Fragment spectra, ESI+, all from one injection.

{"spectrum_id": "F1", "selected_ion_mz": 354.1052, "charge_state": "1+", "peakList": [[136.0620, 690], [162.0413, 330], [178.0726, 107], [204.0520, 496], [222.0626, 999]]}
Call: Neutral losses: C5H8O4 to 222.0626, C6H8O6 to 178.0726. Tentative formulas, best first: C13H16N5O7+, score 0.71. If right, neutral C13H15N5O7, [M+H]+. Under C13H16N5O7+: fragments: 222.0626 C8H8N5O3+, 204.0520 C8H6N5O2+, 178.0726 C7H8N5O+, 162.0413 C6H4N5O+, 136.0620 C5H6N5+. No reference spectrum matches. It comes off at 474 s.

{"spectrum_id": "F2", "selected_ion_mz": 283.1649, "peakList": [[84.0446, 118, "C4H6NO+"], [84.0810, 140, "C5H10N+"], [89.0599, 106], [125.0711, 145, "C6H9N2O+"], [195.1128, 80, "C10H15N2O2+ loss of C4H8O2"], [239.1023, 141, "C11H15N2O4+ loss of C3H8"], [239.1392, 180, "C12H19N2O3+ loss of C2H4O"], [265.1185, 375], [265.1543, 114, "C14H21N2O3+ loss of H2O"], [283.1654, 999, "C14H23N2O4+ precursor"]]}
Call: Best ion formula, uncertain: C14H23N2O4+. This spectrum alone may not be enough to confirm it. Confidence 0.53. It comes off at 477 s.

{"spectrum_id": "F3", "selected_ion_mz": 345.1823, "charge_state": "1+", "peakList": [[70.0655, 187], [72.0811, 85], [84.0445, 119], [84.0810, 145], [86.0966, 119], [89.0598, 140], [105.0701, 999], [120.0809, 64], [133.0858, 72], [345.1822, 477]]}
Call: Fragments with one fitting formula: 120.0809 C8H10N+, 105.0701 C8H9+, 89.0598 C4H9O2+, 86.0966 C5H12N+, 84.0810 C5H10N+, 84.0445 C4H6NO+, 72.0811 C4H10N+, 70.0655 C4H8N+. Often a marker: 70.0655 (proline immonium); isomers are possible. Tentative formulas, best first: C19H25N2O4+, score 0.14. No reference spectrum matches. It comes off at 477 s.

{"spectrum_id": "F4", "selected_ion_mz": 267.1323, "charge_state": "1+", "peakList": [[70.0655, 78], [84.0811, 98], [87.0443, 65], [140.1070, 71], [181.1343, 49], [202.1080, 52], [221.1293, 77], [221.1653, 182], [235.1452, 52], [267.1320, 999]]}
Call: Fragments with one fitting formula: 140.1070 C8H14NO+, 87.0443 C4H7O2+, 84.0811 C5H10N+, 70.0655 C4H8N+. Often a marker: 84.0811 (lysine or pipecolate immonium), 70.0655 (proline immonium); isomers are possible. No confident formula. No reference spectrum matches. It comes off at 481 s.

{"spectrum_id": "F5", "selected_ion_mz": 120.0809, "peakList": [[74.0604, 24], [91.0543, 40, "C7H7+ loss of CH3N"], [93.0700, 101, "C7H9+ loss of HCN"], [95.0492, 25], [96.9413, 18], [96.9953, 76], [97.0078, 100], [102.0915, 103], [103.0544, 378, "C8H7+ loss of NH3"], [120.0810, 999, "C8H10N+ precursor"]]}
Call: Ion formula C8H10N+; adduct and structure open. This scan alone may not settle the call. Confidence 0.98. It comes off at 483 s.

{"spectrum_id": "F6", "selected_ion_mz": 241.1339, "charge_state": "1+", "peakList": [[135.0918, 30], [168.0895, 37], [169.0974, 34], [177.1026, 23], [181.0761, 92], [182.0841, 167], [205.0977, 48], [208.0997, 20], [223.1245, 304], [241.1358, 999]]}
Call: Neutral losses: H2O to 223.1245. Fragments with one fitting formula: 135.0918 C8H11N2+. No confident formula. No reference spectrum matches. It comes off at 488 s.

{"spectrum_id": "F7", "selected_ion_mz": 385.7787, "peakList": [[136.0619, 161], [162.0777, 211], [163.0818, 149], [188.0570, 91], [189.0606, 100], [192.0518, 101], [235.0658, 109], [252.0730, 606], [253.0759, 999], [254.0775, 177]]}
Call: Fragments with one fitting formula: 162.0777 C7H8N5+, 136.0619 C5H6N5+. Often a marker: 136.0619 (protonated adenine); isomers are possible. No confident formula. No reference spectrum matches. It comes off at 491 s.

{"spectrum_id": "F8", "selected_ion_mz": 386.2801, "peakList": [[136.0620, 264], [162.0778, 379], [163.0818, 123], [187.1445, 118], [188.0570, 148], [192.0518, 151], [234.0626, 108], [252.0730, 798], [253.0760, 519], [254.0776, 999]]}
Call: Fragments with one fitting formula: 162.0778 C7H8N5+, 136.0620 C5H6N5+. Often a marker: 136.0620 (protonated adenine); isomers are possible. No confident formula. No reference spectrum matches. It comes off at 491 s.

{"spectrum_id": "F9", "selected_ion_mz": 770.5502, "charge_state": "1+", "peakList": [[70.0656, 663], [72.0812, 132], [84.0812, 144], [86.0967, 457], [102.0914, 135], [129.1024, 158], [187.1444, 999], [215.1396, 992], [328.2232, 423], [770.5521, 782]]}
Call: Fragments with one fitting formula: 129.1024 C6H13N2O+, 102.0914 C5H12NO+, 86.0967 C5H12N+, 84.0812 C5H10N+, 72.0812 C4H10N+, 70.0656 C4H8N+. Often a marker: 86.0967 (leucine or isoleucine immonium), 70.0656 (proline immonium); isomers are possible. No confident formula. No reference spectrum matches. It comes off at 491 s.

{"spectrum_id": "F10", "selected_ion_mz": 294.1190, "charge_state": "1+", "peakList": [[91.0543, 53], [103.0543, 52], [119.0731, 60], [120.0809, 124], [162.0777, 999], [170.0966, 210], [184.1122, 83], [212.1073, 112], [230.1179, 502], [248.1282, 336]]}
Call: Neutral losses: C5H8O4 to 162.0777. Fragments with one fitting formula: 162.0777 C7H8N5+, 91.0543 C7H7+. No confident formula. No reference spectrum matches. It comes off at 494 s.

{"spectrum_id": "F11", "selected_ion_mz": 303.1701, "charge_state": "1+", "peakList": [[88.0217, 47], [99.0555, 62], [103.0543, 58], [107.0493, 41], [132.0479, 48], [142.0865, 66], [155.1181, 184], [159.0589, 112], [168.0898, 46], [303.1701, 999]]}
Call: Fragments with one fitting formula: 155.1181 C8H15N2O+, 142.0865 C7H12NO2+, 107.0493 C7H7O+, 103.0543 C8H7+, 99.0555 C4H7N2O+. No confident formula. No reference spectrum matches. It comes off at 498 s.

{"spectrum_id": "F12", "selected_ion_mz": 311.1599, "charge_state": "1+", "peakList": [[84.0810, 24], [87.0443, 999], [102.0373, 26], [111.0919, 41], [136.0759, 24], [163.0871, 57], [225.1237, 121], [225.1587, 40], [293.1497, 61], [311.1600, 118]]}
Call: Tentative formulas, best first: C15H23N2O5+, score 0.85. If right, neutral C15H22N2O5, [M+H]+. Under C15H23N2O5+: assigned ions: 293.1497 C15H21N2O4+, 225.1237 C11H17N2O3+, 163.0871 C9H11N2O+, 111.0919 C6H11N2+, 87.0443 C4H7O2+. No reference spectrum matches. It comes off at 498 s.

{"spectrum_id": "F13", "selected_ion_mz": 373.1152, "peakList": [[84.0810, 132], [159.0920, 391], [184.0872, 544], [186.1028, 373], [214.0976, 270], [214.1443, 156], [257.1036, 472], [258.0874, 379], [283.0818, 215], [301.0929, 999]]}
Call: Tentative formulas, best first: C17H17N4O6+, score 0.57. If right, neutral C17H16N4O6, [M+H]+. Under C17H17N4O6+: main product ions: 301.0929 C14H13N4O4+, 283.0818 C14H11N4O3+, 258.0874 C13H12N3O3+, 257.1036 C13H13N4O2+, 214.0976 C12H12N3O+, 186.1028 C11H12N3+, 184.0872 C11H10N3+, 159.0920 C10H11N2+, 84.0810 C5H10N+. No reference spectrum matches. It comes off at 500 s.

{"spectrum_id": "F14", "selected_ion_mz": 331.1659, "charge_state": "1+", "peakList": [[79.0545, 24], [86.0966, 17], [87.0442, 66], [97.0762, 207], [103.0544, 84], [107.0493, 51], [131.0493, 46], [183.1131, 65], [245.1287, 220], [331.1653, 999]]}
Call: Tentative formulas, best first: C18H23N2O4+, score 0.81. If right, neutral C18H22N2O4, [M+H]+. Under C18H23N2O4+: fragment formulas: 245.1287 C14H17N2O2+, 183.1131 C9H15N2O2+, 131.0493 C9H7O+, 107.0493 C7H7O+, 103.0544 C8H7+, 97.0762 C5H9N2+, 87.0442 C4H7O2+, 86.0966 C5H12N+, 79.0545 C6H7+. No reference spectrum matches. It comes off at 504 s.

{"spectrum_id": "F15", "selected_ion_mz": 239.1758, "charge_state": "1+", "peakList": [[84.0810, 44, "C5H10N+"], [89.0600, 45], [125.1076, 251, "C7H13N2+"], [153.0664, 51, "C7H9N2O2+ loss of C6H14"], [193.0975, 47], [193.1342, 48, "C11H17N2O+ loss of C2H6O"], [203.1183, 64], [221.0938, 61], [221.1292, 82], [239.1758, 999, "C13H23N2O2+ precursor"]]}
Call: Best ion formula, uncertain: C13H23N2O2+. Confidence 0.55. It comes off at 506 s.

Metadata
Organism or sample type: Penicillium
Mass spectrometer: Q Exactive
Method: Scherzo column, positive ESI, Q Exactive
Extract: methanol-water (1:1)
Material: fungal Mycelia
Time: 24 h
Data set: Tomato Endophyte Positive Mode
